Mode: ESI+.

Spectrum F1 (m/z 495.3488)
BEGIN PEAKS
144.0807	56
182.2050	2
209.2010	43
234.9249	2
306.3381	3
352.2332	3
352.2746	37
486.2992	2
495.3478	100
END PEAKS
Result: Tentative composition C33H43N4+. Eluted at 366 s.
Candidates for C33H42N4 [M+H]+, with the chance of each: Auricularine, CC1=CC2C(C(c3[nH]c4ccccc4c3CCN(C)C)C34CCN(C)C23Nc2ccccc24)C(C)(C)C1, p=20%; none of these, p=80%

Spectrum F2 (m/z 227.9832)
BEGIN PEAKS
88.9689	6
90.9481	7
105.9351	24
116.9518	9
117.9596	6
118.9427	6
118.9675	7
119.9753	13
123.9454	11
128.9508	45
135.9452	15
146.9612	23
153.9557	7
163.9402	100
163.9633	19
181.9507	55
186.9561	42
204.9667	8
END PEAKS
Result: Likely inorganic or metal-containing ion. Eluted at 367 s.

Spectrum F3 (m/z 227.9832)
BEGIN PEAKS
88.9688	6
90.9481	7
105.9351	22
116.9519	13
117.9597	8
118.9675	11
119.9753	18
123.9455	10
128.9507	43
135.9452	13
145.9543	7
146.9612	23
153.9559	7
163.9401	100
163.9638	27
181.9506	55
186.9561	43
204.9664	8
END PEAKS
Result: Likely inorganic or metal-containing ion. Eluted at 373 s.

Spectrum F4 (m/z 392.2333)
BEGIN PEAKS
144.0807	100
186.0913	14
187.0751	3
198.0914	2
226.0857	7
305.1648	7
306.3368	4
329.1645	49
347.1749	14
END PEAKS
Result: Neutral losses: C2H7N to 347.1749. Ion C24H30N3O2+, likely [M+H]+ of C24H29N3O2; structure open. Likely class: Indoles and derivatives. Eluted at 375 s.

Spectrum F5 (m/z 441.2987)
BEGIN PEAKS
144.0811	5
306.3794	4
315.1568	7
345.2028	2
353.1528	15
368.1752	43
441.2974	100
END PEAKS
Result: Tentative composition C26H42NaO4+. A better scan would help confirm this. Eluted at 377 s.

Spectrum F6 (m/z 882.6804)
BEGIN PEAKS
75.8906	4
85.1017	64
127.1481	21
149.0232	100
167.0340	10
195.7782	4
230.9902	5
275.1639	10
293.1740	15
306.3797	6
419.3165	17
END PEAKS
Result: By mass alone: 127.1481 C9H19+, 85.1017 C6H13+. Eluted at 379 s.

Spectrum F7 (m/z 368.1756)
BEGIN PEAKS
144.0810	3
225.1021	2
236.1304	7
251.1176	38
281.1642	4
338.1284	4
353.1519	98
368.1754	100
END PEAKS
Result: Ion C24H22N3O+, likely [M+H]+ of C24H21N3O; structure open. Eluted at 382 s.

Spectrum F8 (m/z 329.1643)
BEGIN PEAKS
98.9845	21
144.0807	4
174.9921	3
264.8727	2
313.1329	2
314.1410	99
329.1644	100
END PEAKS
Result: Tentative composition C22H21N2O+. This ion alone may not settle the call. Eluted at 383 s.

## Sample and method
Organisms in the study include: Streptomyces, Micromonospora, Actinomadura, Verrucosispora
Mass spectrometer: Q Exactive
Method: Q Exactive, C18, positive mode
Material: bacterial culture crude extract
Extract: ethyl acetate
Medium: medium A1
Strain: PTE-083
Time: 7 days
Project: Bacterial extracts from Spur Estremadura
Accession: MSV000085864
